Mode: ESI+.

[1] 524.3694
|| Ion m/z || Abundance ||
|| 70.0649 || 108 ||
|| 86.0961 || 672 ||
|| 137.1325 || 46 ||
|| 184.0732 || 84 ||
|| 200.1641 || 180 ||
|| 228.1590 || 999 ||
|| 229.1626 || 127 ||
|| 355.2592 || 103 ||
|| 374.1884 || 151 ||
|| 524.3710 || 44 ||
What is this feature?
Composition C26H55NO7P+; not identified further. A better scan would help confirm this. (p = 0.95). Elutes at 11.3 min.
Peaks: 524.3710 precursor; 355.2592 C17H40O5P+; 228.1590 C12H22NO3+; 200.1641 C11H22NO2+; 184.0732 C5H15NO4P+; 86.0961 C5H12N+; 70.0649 C4H8N+

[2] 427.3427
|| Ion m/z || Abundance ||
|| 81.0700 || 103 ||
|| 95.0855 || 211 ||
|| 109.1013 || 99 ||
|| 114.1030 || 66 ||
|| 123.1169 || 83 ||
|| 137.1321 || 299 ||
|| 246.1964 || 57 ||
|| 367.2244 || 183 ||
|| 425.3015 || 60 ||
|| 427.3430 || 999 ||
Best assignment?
Ion formula probably C24H44N4NaO+. Another ion of the same compound would help confirm this. (p = 0.61). Elutes at 11.2 min.
Peaks: 427.3430 precursor; 246.1964 C15H24N3+; 123.1169 C9H15+; 114.1030 C5H12N3+; 109.1013 C8H13+; 95.0855 C7H11+; 81.0700 C6H9+

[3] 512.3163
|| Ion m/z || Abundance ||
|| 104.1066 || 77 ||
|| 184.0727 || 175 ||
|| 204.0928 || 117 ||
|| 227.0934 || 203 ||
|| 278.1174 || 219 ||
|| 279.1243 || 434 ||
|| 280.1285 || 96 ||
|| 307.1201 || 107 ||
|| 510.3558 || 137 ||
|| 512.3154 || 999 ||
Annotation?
Fragments with one fitting formula: 104.1066 C5H14NO+. Possible markers: 104.1066 (choline). Elutes at 10.9 min.

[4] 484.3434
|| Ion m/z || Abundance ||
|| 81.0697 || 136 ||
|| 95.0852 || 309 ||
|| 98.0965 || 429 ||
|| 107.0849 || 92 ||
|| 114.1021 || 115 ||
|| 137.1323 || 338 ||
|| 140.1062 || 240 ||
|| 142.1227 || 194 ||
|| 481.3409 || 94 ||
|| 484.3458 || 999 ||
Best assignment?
Fragments with one fitting formula: 98.0965 C6H12N+, 95.0852 C7H11+, 81.0697 C6H9+. Elutes at 11.4 min.

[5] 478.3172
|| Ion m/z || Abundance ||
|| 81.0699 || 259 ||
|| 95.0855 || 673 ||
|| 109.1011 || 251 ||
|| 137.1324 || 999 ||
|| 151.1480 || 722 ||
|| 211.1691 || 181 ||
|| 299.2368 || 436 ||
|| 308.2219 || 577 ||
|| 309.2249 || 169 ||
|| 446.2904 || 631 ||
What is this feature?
Likely formula C27H43NO6 ([M+H]+, ion C27H44NO6+). (p = 0.81). Elutes at 11.3 min.
Peaks: 446.2904 C26H40NO5+ (loss of CH4O); 308.2219 C18H30NO3+; 299.2368 C21H31O+; 211.1691 C13H23O2+; 151.1480 C11H19+; 109.1011 C8H13+; 95.0855 C7H11+; 81.0699 C6H9+

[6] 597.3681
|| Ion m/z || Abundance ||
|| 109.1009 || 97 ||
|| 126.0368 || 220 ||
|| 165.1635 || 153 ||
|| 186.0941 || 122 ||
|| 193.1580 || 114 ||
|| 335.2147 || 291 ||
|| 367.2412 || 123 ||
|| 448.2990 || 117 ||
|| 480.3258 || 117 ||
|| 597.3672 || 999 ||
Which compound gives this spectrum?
Likely formula C30H52N4O6S ([M+H]+, ion C30H53N4O6S+). (p = 0.82). Elutes at 10.8 min.
Structure candidates for C30H52N4O6S [M+H]+, most likely first: CCCC(CCC(C)C1OC(=O)C(C)NC(=O)C(C(C)C)N(C)C(=O)C2(C)CSC(=N2)C(C)NC(=O)C1(C)C)OC (in silico) 9%; CCCC(CCC(C)C1OC(=O)C(C)NC(=O)C(C(C)CC)NC(=O)C2(C)CSC(=N2)C(C)NC(=O)C1(C)C)OC (in silico) 5%; other 86%
Peaks: 597.3672 precursor; 480.3258 C26H46N3O3S+; 367.2412 C20H35N2O2S+; 193.1580 C13H21O+; 186.0941 C9H16NOS+; 165.1635 C12H21+; 126.0368 C6H8NS+; 109.1009 C8H13+

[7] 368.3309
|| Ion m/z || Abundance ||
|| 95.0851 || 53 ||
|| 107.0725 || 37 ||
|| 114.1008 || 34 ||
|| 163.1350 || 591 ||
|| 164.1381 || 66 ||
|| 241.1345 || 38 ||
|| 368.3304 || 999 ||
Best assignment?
Tentative formulas, best first: C26H42N+ 0.56. Fragments with one fitting formula: 95.0851 C7H11+. Elutes at 11.2 min.

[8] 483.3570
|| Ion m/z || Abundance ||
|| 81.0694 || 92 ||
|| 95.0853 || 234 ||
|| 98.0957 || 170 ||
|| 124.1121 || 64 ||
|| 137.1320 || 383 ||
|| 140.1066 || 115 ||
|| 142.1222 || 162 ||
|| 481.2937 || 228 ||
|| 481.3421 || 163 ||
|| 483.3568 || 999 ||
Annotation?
Fragments with one fitting formula: 124.1121 C8H14N+, 98.0957 C6H12N+, 95.0853 C7H11+, 81.0694 C6H9+. Elutes at 11.5 min.

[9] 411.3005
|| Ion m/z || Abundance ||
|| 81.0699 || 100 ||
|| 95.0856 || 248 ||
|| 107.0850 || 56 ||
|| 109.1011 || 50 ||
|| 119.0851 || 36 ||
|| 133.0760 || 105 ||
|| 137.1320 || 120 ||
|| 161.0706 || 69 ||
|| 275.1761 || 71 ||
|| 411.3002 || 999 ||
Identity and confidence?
Ion formula probably C26H39N2O2+. (p = 0.51). Elutes at 11.4 min.
Peaks: 411.3002 precursor; 275.1761 C16H23N2O2+; 161.0706 C9H9N2O+; 133.0760 C8H9N2+; 119.0851 C9H11+; 109.1011 C8H13+; 107.0850 C8H11+; 95.0856 C7H11+; 81.0699 C6H9+

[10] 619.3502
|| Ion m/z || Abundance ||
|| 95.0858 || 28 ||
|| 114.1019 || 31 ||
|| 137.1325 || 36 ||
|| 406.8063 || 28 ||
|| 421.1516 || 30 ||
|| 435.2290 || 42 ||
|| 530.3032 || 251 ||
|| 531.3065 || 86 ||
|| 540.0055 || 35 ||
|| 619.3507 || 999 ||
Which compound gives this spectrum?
Likely formula C30H52N4O6S ([M+Na]+, ion C30H52N4NaO6S+). Another ion of the same compound would help confirm this. (p = 0.77). Elutes at 10.8 min.
Peaks: 619.3507 precursor; 421.1516 C17H26N4NaO5S+; 114.1019 C5H12N3+; 95.0858 C7H11+

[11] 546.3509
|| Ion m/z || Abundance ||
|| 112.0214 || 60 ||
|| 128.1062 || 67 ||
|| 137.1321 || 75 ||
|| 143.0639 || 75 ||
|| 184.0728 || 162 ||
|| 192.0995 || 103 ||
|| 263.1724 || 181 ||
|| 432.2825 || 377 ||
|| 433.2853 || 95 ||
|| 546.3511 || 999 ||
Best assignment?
No confident match or formula. Elutes at 11.3 min.

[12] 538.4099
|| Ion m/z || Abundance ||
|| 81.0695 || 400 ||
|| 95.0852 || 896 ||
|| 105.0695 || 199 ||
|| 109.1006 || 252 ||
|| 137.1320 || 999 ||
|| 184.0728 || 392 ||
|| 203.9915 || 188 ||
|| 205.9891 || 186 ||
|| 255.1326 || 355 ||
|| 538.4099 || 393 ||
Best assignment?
Fragments with one fitting formula: 105.0695 C8H9+, 95.0852 C7H11+, 81.0695 C6H9+. Elutes at 11.0 min.

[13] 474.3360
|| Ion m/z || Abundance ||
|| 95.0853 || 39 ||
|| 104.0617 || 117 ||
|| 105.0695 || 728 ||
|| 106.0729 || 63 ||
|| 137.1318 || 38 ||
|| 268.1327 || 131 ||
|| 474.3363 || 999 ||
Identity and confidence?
Tentative formulas, best first: C32H44NO2+ 0.45. Fragments with one fitting formula: 105.0695 C8H9+, 95.0853 C7H11+. Elutes at 11.4 min.

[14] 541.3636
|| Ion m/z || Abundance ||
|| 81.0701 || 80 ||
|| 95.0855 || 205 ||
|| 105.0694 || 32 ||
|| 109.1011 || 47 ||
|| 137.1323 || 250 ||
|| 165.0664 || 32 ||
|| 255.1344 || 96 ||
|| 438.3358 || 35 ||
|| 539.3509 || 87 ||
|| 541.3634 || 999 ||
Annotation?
Ion formula probably C32H49N2O5+. (p = 0.51). Elutes at 10.9 min.
Peaks: 541.3634 precursor; 438.3358 C29H44NO2+; 255.1344 C12H19N2O4+; 165.0664 C8H9N2O2+; 109.1011 C8H13+; 105.0694 C8H9+; 95.0855 C7H11+; 81.0701 C6H9+

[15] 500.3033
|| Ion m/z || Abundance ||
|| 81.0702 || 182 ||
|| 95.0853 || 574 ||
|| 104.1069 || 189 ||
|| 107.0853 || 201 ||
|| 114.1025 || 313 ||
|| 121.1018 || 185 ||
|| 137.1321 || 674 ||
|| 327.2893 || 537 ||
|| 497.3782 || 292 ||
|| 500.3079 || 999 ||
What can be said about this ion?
Ion formula probably C29H42NO6+. (p = 0.65). Elutes at 11.1 min.
Peaks: 121.1018 C9H13+; 107.0853 C8H11+; 104.1069 C5H14NO+; 95.0853 C7H11+; 81.0702 C6H9+

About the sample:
Organism or sample type: Dictyonella (sponge)
Preparation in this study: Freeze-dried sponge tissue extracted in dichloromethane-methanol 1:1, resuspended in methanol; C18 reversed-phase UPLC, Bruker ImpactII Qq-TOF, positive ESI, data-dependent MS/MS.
Extract: dichloromethane-methanol (1:1)
Method: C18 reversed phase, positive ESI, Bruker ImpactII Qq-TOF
Material: frozen sponge tissue
Setting: Solomon Islands
Data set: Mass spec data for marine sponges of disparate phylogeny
